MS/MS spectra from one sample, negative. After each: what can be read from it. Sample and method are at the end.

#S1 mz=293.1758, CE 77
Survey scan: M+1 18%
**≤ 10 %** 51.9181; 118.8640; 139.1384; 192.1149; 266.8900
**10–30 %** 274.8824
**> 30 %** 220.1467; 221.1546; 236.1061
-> Candidate ion formulas, none certain: C17H25O4-, score 0.89. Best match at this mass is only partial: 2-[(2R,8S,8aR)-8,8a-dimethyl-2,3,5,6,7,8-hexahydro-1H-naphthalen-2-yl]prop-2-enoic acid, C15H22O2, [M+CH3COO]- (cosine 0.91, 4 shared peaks). It comes off at 18.1 min.

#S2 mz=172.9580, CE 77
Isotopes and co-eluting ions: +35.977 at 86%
**≤ 10 %** 172.9580 [C2H5O5S2- (precursor)]
**10–30 %** 76.9701 [CHO2S- (CH4O3S lost)]
**> 30 %** 154.9476 [C2H3O4S2- (H2O lost)]
-> Tentative composition C2H5O5S2-. This scan alone may not settle the call. It comes off at 18.1 min.

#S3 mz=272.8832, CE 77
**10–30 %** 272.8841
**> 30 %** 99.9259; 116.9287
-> Reads as inorganic or metal-containing ion. This scan alone may not settle the call. It comes off at 18.1 min.

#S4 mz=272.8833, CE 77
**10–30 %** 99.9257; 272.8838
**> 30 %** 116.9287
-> Reads as inorganic or metal-containing ion. This scan alone may not settle the call. It comes off at 18.1 min.

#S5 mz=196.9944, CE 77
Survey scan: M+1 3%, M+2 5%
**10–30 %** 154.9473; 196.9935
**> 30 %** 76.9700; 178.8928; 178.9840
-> Reads as inorganic or metal-containing ion. It comes off at 18.1 min.

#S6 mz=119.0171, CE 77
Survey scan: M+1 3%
**≤ 10 %** 59.9674; 101.0067 [C4H5OS- (H2O lost)]; 101.9242
**10–30 %** 60.9753 [CHOS- (C3H6O lost)]
**> 30 %** 76.9702 [CHO2S- (C3H6 lost)]; 119.0172 [C4H7O2S- (precursor)]
-> Tentative composition C4H7O2S-. Likely class: Sulfonyls. It comes off at 18.1 min.

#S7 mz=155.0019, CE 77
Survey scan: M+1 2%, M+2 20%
**10–30 %** 147.8281
**> 30 %** 40.9370; 59.0140 [C2H3O2- (CH4O3S lost)]; 76.9705 [CHO2S- (C2H6O3 lost)]
-> Tentative composition C3H7O5S-. It comes off at 18.1 min.

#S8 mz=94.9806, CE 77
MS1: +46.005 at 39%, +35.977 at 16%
**≤ 10 %** 44.0116; 52.0588; 83.9297
**> 30 %** 76.9701 [CHO2S- (H2O lost)]; 94.9807 [CH3O3S- (precursor)]
-> Composition CH3O3S-; not identified further. This scan alone may not settle the call. It comes off at 18.1 min.
Chance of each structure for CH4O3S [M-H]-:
Methanesulfonic acid, CS(=O)(=O)O 26%
C=S(=O)(O)O 4%
none of these 70%

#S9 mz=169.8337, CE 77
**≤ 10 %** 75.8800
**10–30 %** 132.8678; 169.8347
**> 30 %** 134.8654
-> Reads as inorganic or metal-containing ion. This scan alone may not settle the call. It comes off at 18.1 min.

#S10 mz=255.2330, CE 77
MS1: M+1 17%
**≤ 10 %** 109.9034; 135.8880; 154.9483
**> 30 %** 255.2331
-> Composition C16H31O2-; not identified further. It comes off at 18.1 min.

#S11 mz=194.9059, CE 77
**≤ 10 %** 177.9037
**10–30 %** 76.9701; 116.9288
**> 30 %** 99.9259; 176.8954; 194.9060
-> Reads as inorganic or metal-containing ion. It comes off at 18.1 min.

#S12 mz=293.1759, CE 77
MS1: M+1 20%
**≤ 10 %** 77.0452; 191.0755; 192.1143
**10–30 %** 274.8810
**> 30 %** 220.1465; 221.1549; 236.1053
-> Candidate ion formulas, none certain: C17H25O4-, score 0.86. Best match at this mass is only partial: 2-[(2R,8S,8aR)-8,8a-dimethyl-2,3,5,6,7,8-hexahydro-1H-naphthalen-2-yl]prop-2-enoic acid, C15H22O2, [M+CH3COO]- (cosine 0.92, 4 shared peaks). It comes off at 18.0 min.

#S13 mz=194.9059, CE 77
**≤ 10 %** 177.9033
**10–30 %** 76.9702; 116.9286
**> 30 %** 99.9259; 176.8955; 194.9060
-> Reads as inorganic or metal-containing ion. It comes off at 18.0 min.

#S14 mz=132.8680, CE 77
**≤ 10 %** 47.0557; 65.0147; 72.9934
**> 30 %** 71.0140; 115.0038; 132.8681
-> Not annotated. The spectrum may be mixed. It comes off at 18.1 min.

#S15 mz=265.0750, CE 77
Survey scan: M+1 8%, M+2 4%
**10–30 %** 96.9601 [HO4S- (C10H16O2 lost)]; 152.1512; 164.9445
**> 30 %** 59.0140 [C2H3O2-]
-> Tentative composition C10H17O6S-. It comes off at 18.0 min.

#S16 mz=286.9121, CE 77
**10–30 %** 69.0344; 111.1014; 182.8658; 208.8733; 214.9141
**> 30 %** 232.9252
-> Reads as inorganic or metal-containing ion. It comes off at 18.1 min.

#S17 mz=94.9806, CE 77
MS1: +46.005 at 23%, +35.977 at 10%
**≤ 10 %** 51.0625; 59.9675
**> 30 %** 76.9702 [CHO2S- (H2O lost)]; 94.9808 [CH3O3S- (precursor)]
-> Tentative composition CH3O3S-. It comes off at 18.1 min.

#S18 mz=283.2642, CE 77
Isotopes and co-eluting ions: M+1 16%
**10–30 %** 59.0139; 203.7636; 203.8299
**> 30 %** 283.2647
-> Ion C18H35O2-, likely [M-H]- of C18H36O2; structure open. It comes off at 18.1 min.

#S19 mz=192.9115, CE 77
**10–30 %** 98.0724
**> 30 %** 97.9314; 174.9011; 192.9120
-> Reads as inorganic or metal-containing ion. This scan alone may not settle the call. It comes off at 18.1 min.

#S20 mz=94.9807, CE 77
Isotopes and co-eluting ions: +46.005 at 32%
**≤ 10 %** 64.9568
**> 30 %** 76.9702 [CHO2S- (H2O lost)]; 94.9806 [CH3O3S- (precursor)]
-> Composition CH3O3S-; not identified further. This scan alone may not settle the call. It comes off at 18.0 min.
Chance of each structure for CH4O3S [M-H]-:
Methanesulfonic acid, CS(=O)(=O)O 26%
C=S(=O)(O)O 6%
hydroxymethanesulfinic acid, O=S(O)CO 3%
none of these 65%

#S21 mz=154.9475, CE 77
**10–30 %** 48.9995; 136.9366 [C2HO3S2- (H2O lost)]
**> 30 %** 76.9703 [CHO2S- (CH2O2S lost)]; 154.9476 [C2H3O4S2- (precursor)]
-> Tentative composition C2H3O4S2-. This scan alone may not settle the call. The spectrum may be mixed. It comes off at 18.0 min.

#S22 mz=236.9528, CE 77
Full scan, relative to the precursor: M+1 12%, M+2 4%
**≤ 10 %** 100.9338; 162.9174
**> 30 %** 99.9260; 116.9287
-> Reads as metal adduct ion. It comes off at 18.1 min.

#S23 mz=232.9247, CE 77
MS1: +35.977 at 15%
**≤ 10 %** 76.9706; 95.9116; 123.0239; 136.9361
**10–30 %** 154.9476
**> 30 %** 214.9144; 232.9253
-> Reads as inorganic or metal-containing ion. It comes off at 18.1 min.

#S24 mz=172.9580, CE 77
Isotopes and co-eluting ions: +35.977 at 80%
**≤ 10 %** 172.9580 [C2H5O5S2- (precursor)]
**10–30 %** 76.9702 [CHO2S- (CH4O3S lost)]
**> 30 %** 154.9475 [C2H3O4S2- (H2O lost)]
-> Tentative composition C2H5O5S2-. This scan alone may not settle the call. It comes off at 18.0 min.

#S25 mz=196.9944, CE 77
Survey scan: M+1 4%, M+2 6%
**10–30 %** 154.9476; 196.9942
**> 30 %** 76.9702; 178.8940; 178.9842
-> Reads as inorganic or metal-containing ion. It comes off at 18.0 min.

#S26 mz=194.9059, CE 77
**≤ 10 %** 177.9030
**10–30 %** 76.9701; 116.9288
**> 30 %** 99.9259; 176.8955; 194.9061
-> Reads as inorganic or metal-containing ion. It comes off at 18.1 min.

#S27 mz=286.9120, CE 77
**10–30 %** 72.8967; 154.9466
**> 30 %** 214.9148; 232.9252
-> Reads as inorganic or metal-containing ion. This scan alone may not settle the call. It comes off at 18.0 min.

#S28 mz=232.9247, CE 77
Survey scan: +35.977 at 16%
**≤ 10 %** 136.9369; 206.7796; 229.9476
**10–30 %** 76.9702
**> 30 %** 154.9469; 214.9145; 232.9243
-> Reads as inorganic or metal-containing ion. It comes off at 18.1 min.

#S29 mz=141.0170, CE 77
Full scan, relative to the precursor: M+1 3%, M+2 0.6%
**> 30 %** 59.0139 [C2H3O2- (C2HF3 lost)]
-> Tentative composition C4H4F3O2-. It comes off at 18.1 min.
Chance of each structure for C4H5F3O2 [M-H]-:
CCOC(=O)C(F)(F)F 28%
none of these 72%

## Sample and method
Organism or sample type: Escherichia coli
Mass spectrometer: Thermo Orbitrap Exploris 240
Dose: 4x MIC
Strain: clinical isolate
Time: 0 h
Material: bacterial cell pellet
Project: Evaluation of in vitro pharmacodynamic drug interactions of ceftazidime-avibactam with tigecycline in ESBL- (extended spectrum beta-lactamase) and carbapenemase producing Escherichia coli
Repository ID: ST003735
